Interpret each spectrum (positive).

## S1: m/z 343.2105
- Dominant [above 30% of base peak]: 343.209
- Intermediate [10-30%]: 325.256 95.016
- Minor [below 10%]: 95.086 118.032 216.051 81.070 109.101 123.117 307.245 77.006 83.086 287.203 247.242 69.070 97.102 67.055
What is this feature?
By mass alone: 123.117 C9H15+, 109.101 C8H13+, 97.102 C7H13+, 95.086 C7H11+, 83.086 C6H11+, 81.070 C6H9+, 69.070 C5H9+, 67.055 C5H7+. No formula scored well. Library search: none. RT 14.2 min.

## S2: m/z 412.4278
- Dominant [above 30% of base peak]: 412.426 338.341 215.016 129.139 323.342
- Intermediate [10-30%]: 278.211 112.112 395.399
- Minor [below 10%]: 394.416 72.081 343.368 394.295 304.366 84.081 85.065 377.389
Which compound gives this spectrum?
By mass alone: 129.139 C7H17N2+, 112.112 C7H14N+, 85.065 C5H9O+, 84.081 C5H10N+, 72.081 C4H10N+. No formula scored well. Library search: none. RT 14.2 min.

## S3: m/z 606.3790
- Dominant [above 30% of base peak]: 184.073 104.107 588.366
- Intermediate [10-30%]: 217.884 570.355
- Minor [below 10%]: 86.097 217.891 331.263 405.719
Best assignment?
Ranked ion formulas (unconfirmed): C30H57NO9P+ 0.61. Top candidate: [M+H]+ of C30H56NO9P. If C30H57NO9P+: fragment formulas: 588.366 C30H55NO8P+, 570.355 C30H53NO7P+, 331.263 C22H35O2+, 184.073 C5H15NO4P+, 104.107 C5H14NO+, 86.097 C5H12N+. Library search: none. RT 14.2 min.

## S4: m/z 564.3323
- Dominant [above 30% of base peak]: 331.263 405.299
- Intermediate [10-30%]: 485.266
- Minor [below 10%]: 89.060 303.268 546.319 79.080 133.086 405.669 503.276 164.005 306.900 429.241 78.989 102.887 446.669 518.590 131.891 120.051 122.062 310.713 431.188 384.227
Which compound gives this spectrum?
By mass alone: 89.060 C4H9O2+. Ranked ion formulas (unconfirmed): C27H51NO9P+ 0.50. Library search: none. RT 14.3 min.

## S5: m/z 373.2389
- Dominant [above 30% of base peak]: 337.216 [C23H29O2+ (2 H2O lost)] 153.055 [C8H9O3+] 373.236 [C23H33O4+ precursor] 355.227 [C23H31O3+ (H2O lost)] 333.065 97.065 [C6H9O+] 201.164 [C15H21+ (C8H12O4 lost)]
- Intermediate [10-30%]: 155.070 [C8H11O3+] 351.076 309.221 [C22H29O+ (CH2O2 + H2O lost)] 147.117 [C11H15+] 332.107 215.179 [C16H23+ (C7H10O4 lost)] 189.164 [C14H21+ (C9H12O4 lost)] 319.206 [C23H27O+ (3 H2O lost)] 81.070 [C6H9+] 95.086 [C7H11+] 121.101 [C9H13+] 109.065 [C7H9O+] 291.211 [C22H27+ (CH6O4 lost)] 107.086 [C8H11+] 151.112 [C10H15O+]
- Minor [below 10%]: 125.060 [C7H9O2+] 135.117 [C10H15+] 231.174 [C16H23O+ (C7H10O3 lost)] 145.101 [C11H13+] 213.164 [C16H21+ (C7H12O4 lost)] 255.138 [C17H19O2+ (C6H14O2 lost)] 211.148 [C16H19+ (C7H14O4 lost)] 167.070 [C9H11O3+] 123.080 [C8H11O+] 327.232 [C22H31O2+ (CH2O2 lost)] 175.148 [C13H19+ (C10H14O4 lost)] 187.096 [C9H15O4+ (C14H18 lost)] 185.132 [C14H17+ (C9H16O4 lost)] 131.085 [C10H11+]
Which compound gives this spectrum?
Likely formula C23H32O4 ([M+H]+, ion C23H33O4+). Estimated probability 0.85. RT 14.3 min.
Chance of each structure: CC12CCC(=O)CC1CCC1C2CCC2(C)C(C3=CC(=O)OC3)CCC12O as [M+H]+ 0.13 | Periplogenin, CC12CCC(O)CC1(O)CCC1C2CCC2(C)C(C3=CC(=O)OC3)CCC12O as [M+H-H2O]+ 0.08 | Gitoxigenin, CC12CCC(O)CC1CCC1C2CCC2(C)C(C3=CC(=O)OC3)C(O)CC12O as [M+H-H2O]+ 0.07 | Oleagenin, CC12CCC3C(CCC1C1=CC(=O)OC1)(CCC1CC(O)CCC13C)C2=O as [M+H]+ 0.05 | none of these 0.67

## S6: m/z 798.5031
- Dominant [above 30% of base peak]: 191.179 [C14H23+] 439.357 [C30H47O2+] 203.179 [C15H23+]
- Intermediate [10-30%]: 249.185 [C16H25O2+] 205.195 [C15H25+] 97.065 [C6H9O+] 247.169 [C16H23O2+] 189.164 [C14H21+]
- Minor [below 10%]: 95.086 [C7H11+] 149.132 [C11H17+] 393.351 [C29H45+] 217.195 [C16H25+] 405.888 163.148 [C12H19+] 201.164 [C15H21+] 261.185 [C17H25O2+] 680.317 177.163 [C13H21+] 411.362 [C29H47O+] 304.364
Which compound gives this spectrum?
Ion formula probably C42H72NO13+. Estimated probability 0.58. RT 14.4 min.
Chance of each structure for C42H68O13 [M+NH4]+: CC1(C)CCC2(C(=O)OC3OC(CO)C(O)C(O)C3O)CCC3(C)C(=CCC4C5(C)CCC(OC6OC(CO)C(O)C(O)C6O)C(C)(C)C5CCC43C)C2C1 0.11 | CC1(C)CCC2(C(=O)O)CCC3(C)C(=CCC4C5(C)CCC(OC6C(O)C(CO)OC(OC7OC(CO)C(O)C(O)C7O)C6O)C(C)(C)C5CCC43C)C2C1 0.06 | Acutoside a, CC1(C)CCC2(C(=O)O)CCC3(C)C(=CCC4C5(C)CCC(OC6OC(CO)C(O)C(O)C6OC6OC(CO)C(O)C(O)C6O)C(C)(C)C5CCC43C)C2C1 0.06 | CC1(C(=O)O)CCC2(C)CCC3(C)C(=CCC4C5(C)CCC(OC6OC(CO)C(OC7OC(CO)C(O)C(O)C7O)C(O)C6O)C(C)(C)C5CCC43C)C2C1 0.05 | CC1(C)CCC2(C(=O)OC3OC(COC4OC(CO)C(O)C(O)C4O)C(O)C(O)C3O)CCC3(C)C(=CCC4C5(C)CCC(O)C(C)(C)C5CCC43C)C2C1 0.05 | none of these 0.67

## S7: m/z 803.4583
- Dominant [above 30% of base peak]: 803.454 [C42H68NaO13+ precursor]
- Intermediate [10-30%]: 785.407 641.401 [C36H58NaO8+ (C6H10O5 lost)]
- Minor [below 10%]: 185.042 [C6H10NaO5+] 597.412 [C35H58NaO6+] 304.377 405.403 405.417 680.323 405.381 785.445 [C42H66NaO12+ (H2O lost)] 680.355 620.472 387.162 [C16H28NaO9+] 278.999 [C8H7O11+] 444.697 774.691 238.819 214.020 408.216 432.097 432.426 79.072 357.780 487.939 157.991
What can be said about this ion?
Ion formula probably C42H68NaO13+. Estimated probability 0.59. RT 14.4 min.

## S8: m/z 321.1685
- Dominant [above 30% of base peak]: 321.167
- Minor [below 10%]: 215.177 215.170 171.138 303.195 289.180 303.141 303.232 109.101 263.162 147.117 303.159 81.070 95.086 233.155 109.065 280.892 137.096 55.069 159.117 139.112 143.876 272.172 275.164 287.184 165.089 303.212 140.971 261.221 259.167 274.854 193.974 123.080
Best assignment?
Neutral losses: H2O to 303.159. By mass alone: 159.117 C12H15+, 147.117 C11H15+, 109.101 C8H13+, 109.065 C7H9O+, 95.086 C7H11+, 81.070 C6H9+. No formula scored well. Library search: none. RT 14.5 min.

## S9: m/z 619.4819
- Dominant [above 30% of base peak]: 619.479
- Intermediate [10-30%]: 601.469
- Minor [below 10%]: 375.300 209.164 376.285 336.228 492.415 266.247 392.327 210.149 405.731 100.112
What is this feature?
By mass alone: 100.112 C6H14N+. Ranked ion formulas (unconfirmed): C33H68N2O6P+ 0.10. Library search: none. RT 14.5 min.

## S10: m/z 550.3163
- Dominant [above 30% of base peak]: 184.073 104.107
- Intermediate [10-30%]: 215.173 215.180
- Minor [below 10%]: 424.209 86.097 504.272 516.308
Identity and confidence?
By mass alone: 104.107 C5H14NO+, 86.097 C5H12N+. Ranked ion formulas (unconfirmed): C26H49NO9P+ 0.43. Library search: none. RT 14.6 min.

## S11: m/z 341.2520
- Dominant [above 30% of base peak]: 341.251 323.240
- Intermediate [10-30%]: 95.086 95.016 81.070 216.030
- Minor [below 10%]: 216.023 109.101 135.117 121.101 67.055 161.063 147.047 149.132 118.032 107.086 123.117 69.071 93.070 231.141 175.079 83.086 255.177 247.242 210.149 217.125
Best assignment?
By mass alone: 149.132 C11H17+, 135.117 C10H15+, 123.117 C9H15+, 121.101 C9H13+, 109.101 C8H13+, 107.086 C8H11+, 95.086 C7H11+, 93.070 C7H9+, 83.086 C6H11+, 81.070 C6H9+, 69.071 C5H9+, 67.055 C5H7+. Ranked ion formulas (unconfirmed): C20H37O2S+ 0.41. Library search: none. RT 14.6 min.

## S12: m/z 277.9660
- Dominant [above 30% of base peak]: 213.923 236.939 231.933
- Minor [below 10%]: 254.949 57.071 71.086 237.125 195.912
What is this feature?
Likely inorganic or metal-containing ion. Estimated probability 0.80. RT 14.6 min.

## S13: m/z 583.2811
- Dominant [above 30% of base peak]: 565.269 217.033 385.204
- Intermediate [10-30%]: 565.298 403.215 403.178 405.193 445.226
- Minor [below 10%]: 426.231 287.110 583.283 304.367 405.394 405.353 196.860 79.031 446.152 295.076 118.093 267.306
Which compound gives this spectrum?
Neutral losses: H2O to 565.269. Ranked ion formulas (unconfirmed): C31H45NaO7P+ 0.65. Top candidate: [M+Na]+ of C31H45O7P. If C31H45NaO7P+: peaks explained: 565.269 C31H43NaO6P+, 295.076 C21H11O2+, 267.306 C19H39+. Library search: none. RT 14.6 min.

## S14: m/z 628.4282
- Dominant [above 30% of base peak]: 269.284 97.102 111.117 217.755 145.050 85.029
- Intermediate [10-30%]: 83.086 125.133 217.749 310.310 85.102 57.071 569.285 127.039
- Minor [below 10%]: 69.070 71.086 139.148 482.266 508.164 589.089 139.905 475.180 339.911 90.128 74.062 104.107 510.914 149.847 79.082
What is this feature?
By mass alone: 139.148 C10H19+, 127.039 C6H7O3+, 125.133 C9H17+, 111.117 C8H15+, 104.107 C5H14NO+, 97.102 C7H13+, 85.102 C6H13+, 85.029 C4H5O2+, 83.086 C6H11+, 71.086 C5H11+, 69.070 C5H9+, 57.071 C4H9+. Ranked ion formulas (unconfirmed): C30H62NO12+ 0.34. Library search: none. RT 14.7 min.

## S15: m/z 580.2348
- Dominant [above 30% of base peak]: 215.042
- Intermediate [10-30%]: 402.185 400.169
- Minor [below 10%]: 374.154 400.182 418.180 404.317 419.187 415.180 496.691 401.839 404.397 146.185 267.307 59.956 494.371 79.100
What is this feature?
Ranked ion formulas (unconfirmed): C26H39NNaO12+ 0.08. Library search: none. RT 14.7 min.

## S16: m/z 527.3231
- Dominant [above 30% of base peak]: 347.258 [C22H35O3+ (C6H12O6 lost)] 349.273 [C22H37O3+ (C6H10O6 lost)] 365.268 [C22H37O4+ (C6H10O5 lost)] 293.211 [C18H29O3+]
- Intermediate [10-30%]: 85.065 [C5H9O+] 307.227 [C19H31O3+] 215.101 291.195 [C18H27O3+]
- Minor [below 10%]: 215.270 85.029 [C4H5O2+] 215.107 [C14H15O2+] 329.247 [C22H33O2+ (C6H14O7 lost)] 331.263 [C22H35O2+ (C6H12O7 lost)] 145.050 [C6H9O4+] 215.096 305.211 [C19H29O3+]
What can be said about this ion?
Ion formula probably C28H47O9+. Estimated probability 0.57. RT 14.7 min.

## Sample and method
Organism: Euploea core
Instrument: Q Exactive
Study design: Untargeted metabolomics of a gut segment (midgut, MG1) from the butterfly Euploea core.
Project: Euploeacore ECMG1gutsegment untargeted mzxml
Tags: euploea core
